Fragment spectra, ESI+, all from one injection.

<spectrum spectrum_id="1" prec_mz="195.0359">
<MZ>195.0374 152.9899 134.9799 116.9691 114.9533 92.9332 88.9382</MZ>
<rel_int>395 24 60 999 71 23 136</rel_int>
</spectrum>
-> Reads as inorganic or metal-containing ion. Estimated probability 0.80. Retention time: 8.0 min.

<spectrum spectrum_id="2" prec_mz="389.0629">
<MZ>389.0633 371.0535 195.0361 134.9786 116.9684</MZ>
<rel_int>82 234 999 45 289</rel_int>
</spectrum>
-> The ion at 195.0361 would be the monomer if this is a proton-bound dimer. Losses from the precursor: H2O to 371.0535. Retention time: 8.0 min.

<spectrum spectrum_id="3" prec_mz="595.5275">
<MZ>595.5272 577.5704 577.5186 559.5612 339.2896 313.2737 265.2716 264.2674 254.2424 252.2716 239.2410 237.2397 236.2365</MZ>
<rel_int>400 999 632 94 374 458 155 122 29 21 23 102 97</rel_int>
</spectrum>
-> The ion is C37H71O5+. Class: Glycerolipids. Estimated probability 1.00. Retention time: 8.1 min.
Peak assignments: 313.2737 C19H37O3+; 339.2896 C21H39O3+; 577.5186 C37H69O4+ loss of H2O; 595.5272 precursor

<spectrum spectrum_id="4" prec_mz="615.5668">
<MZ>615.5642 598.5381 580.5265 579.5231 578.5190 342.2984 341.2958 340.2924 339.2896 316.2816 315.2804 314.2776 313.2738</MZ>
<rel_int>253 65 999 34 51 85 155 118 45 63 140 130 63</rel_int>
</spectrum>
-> Ranked ion formulas (unconfirmed): C36H75N2O5+ 0.46. Retention time: 8.1 min.

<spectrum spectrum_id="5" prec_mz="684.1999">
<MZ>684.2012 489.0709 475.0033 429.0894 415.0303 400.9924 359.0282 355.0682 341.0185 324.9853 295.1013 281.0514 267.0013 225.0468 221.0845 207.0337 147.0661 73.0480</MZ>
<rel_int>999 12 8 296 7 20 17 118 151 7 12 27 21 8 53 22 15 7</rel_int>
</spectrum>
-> Reads as siloxane background ion. Estimated probability 0.95. Retention time: 8.2 min.

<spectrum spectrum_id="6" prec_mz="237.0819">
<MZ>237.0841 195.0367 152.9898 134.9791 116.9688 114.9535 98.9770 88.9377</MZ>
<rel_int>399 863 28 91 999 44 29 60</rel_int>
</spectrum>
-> Reads as calcium adduct ion (CaC8H21O3S+). Estimated probability 0.93. Retention time: 8.3 min.

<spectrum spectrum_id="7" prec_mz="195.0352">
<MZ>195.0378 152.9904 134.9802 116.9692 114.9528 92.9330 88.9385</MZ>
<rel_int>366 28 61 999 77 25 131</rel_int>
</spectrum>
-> Reads as inorganic or metal-containing ion. Estimated probability 0.80. Retention time: 8.3 min.

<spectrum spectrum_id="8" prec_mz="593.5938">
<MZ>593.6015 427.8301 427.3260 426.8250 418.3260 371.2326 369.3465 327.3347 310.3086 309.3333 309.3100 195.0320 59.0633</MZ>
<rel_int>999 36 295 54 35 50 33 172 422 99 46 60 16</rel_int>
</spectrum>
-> Likely formula C38H76N2O2 ([M+H]+, ion C38H77N2O2+). Retention time: 8.3 min.

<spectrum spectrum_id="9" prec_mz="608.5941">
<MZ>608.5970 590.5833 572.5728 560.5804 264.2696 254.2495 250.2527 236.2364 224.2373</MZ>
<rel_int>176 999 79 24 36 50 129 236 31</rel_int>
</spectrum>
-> A weak lead: Cer 39:1;O2, C39H77NO3, [M+H]+. Estimated probability 0.62. Retention time: 8.4 min.
Peak assignments: 236.2364 C16H30N+; 250.2527 C17H32N+; 254.2495 C16H32NO+; 572.5728 C39H74NO+ loss of 2 H2O; 590.5833 C39H76NO2+ loss of H2O; 608.5970 precursor

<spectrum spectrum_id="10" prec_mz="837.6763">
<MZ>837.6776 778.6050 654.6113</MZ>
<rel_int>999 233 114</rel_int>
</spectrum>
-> Likely the lipid SM 42:1;O2 (C47H95N2O6P, [M+Na]+). Estimated probability 0.83. Retention time: 8.4 min.
Peak assignments: 778.6050 C44H86NNaO6P+ loss of C3H9N; 837.6776 precursor

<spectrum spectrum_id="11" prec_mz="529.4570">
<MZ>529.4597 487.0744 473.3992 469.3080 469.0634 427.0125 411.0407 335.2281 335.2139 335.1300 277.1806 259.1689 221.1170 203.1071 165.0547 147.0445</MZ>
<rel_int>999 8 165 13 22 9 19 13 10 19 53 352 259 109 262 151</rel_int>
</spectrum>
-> [M+H]+ of C35H60O3; a weak lead is CCCCCCCCCCCCCCCCCCOC(=O)C=Cc1cc(C(C)(C)C)c(O)c(C(C)(C)C)c1 or something close to it. Estimated probability 0.68. Retention time: 8.5 min.
Structure candidates for C35H60O3 [M+H]+, most likely first: CCCCCCCCCCCCCCCCCCOC(=O)C=Cc1cc(C(C)(C)C)c(O)c(C(C)(C)C)c1 (0.68); other (0.32)
Peak assignments: 147.0445 C9H7O2+; 165.0547 C9H9O3+; 203.1071 C13H15O2+; 221.1170 C13H17O3+; 259.1689 C17H23O2+; 277.1806 C17H25O3+; 473.3992 C31H53O3+ loss of C4H8; 529.4597 precursor

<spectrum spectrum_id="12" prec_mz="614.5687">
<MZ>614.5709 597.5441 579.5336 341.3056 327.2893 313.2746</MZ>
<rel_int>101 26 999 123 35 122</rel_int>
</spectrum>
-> Likely formula C37H72O5 ([M+NH4]+, ion C37H76NO5+). Estimated probability 0.89. Retention time: 8.5 min.
Peak assignments: 313.2746 C19H37O3+; 341.3056 C21H41O3+; 579.5336 C37H71O4+ loss of H2O + NH3; 614.5709 precursor

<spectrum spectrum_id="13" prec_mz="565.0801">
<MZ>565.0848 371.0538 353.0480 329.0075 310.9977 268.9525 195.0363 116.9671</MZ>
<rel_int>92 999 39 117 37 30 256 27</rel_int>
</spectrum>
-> Ranked ion formulas (unconfirmed): C27H22N2O8PS+ 0.13. Retention time: 8.5 min.

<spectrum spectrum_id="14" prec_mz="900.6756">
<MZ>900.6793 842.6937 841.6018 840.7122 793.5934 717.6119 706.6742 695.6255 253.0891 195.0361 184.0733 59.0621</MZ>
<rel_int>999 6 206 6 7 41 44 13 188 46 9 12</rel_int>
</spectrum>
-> Best ion formula, uncertain: C52H96NNaO7P+. Retention time: 8.6 min.

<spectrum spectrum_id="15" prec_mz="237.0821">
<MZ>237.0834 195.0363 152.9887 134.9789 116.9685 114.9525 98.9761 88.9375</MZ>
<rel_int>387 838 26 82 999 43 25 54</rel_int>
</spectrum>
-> Reads as calcium adduct ion (CaC8H21O3S+). Estimated probability 0.93. Retention time: 8.6 min.

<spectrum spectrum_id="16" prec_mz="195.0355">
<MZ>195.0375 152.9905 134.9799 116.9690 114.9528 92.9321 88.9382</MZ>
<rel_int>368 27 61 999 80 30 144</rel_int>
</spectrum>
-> Reads as inorganic or metal-containing ion. Estimated probability 0.80. Retention time: 8.7 min.

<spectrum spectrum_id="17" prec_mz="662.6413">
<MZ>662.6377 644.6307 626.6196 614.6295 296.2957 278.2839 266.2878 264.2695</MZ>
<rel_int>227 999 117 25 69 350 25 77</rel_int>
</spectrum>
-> A weak lead: Cer 43:2;O2, C43H83NO3, [M+H]+. Estimated probability 0.59. Retention time: 8.7 min.
Peak assignments: 264.2695 C18H34N+; 278.2839 C19H36N+; 296.2957 C19H38NO+; 626.6196 C43H80NO+ loss of 2 H2O; 644.6307 C43H82NO2+ loss of H2O; 662.6377 precursor

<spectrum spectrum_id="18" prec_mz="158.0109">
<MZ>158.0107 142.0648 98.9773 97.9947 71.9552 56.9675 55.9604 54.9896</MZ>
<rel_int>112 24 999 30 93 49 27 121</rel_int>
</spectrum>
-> Reads as inorganic or metal-containing ion. Estimated probability 0.80. Retention time: 8.7 min.

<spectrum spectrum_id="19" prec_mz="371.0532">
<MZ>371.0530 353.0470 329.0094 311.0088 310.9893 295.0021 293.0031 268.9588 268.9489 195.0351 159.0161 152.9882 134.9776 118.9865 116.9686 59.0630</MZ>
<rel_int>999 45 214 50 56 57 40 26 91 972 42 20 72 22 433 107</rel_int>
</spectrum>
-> Reads as metal adduct ion. Estimated probability 0.78. Retention time: 8.7 min.

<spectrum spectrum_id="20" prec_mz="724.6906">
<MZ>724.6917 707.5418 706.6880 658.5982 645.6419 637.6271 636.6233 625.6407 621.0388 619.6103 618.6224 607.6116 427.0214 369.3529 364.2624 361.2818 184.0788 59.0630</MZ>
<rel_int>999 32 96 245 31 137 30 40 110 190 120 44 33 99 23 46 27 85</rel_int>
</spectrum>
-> Best ion formula, uncertain: C49H90NO2+. Estimated probability 0.63. Retention time: 8.7 min.
Peak assignments: 369.3529 C27H45+; 618.6224 C41H80NO2+ loss of C8H10; 637.6271 C45H81O+ loss of C4H9NO; 706.6880 C49H88NO+ loss of H2O; 724.6917 precursor

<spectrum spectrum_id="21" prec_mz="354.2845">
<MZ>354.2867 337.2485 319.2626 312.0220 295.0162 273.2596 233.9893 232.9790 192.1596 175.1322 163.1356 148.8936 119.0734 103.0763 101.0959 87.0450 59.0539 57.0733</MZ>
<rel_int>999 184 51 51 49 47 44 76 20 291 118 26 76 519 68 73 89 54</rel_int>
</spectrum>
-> Best ion formula, uncertain: C17H40NO6+. Estimated probability 0.86. Retention time: 8.8 min.
Peak assignments: 87.0450 C4H7O2+; 101.0959 C6H13O+; 103.0763 C5H11O2+; 175.1322 C9H19O3+ loss of C8H21NO3; 354.2867 precursor

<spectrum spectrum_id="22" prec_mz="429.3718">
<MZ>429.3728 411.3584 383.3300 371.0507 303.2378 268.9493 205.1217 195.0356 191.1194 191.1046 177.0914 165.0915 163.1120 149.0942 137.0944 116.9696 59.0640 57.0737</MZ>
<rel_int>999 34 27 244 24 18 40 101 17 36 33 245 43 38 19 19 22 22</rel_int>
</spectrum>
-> The ion is C29H49O2+. This scan alone may not settle the call. Retention time: 8.9 min.

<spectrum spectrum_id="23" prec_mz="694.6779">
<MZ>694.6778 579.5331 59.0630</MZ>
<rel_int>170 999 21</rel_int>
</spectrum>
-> Reads as inorganic or metal-containing ion. Estimated probability 0.80. Retention time: 8.9 min.

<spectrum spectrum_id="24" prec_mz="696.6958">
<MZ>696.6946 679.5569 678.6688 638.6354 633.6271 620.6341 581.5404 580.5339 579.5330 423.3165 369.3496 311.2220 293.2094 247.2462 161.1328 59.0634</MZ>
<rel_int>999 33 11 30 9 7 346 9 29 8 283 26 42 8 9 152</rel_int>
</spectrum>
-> Reads as inorganic or metal-containing ion. This scan alone may not settle the call. Estimated probability 0.75. Retention time: 8.9 min.

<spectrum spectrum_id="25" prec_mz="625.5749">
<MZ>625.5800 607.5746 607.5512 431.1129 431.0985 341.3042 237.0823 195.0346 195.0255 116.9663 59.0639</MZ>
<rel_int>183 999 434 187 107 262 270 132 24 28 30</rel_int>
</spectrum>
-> The ion is C39H77O5+. Some main peaks are unassigned, so the spectrum may be mixed. Retention time: 8.9 min.

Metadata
Sample origin: Homo sapiens
Clinical group: bipolar disorder (type I)
Material: fasted plasma
Method: positive mode QTOF
Dataset: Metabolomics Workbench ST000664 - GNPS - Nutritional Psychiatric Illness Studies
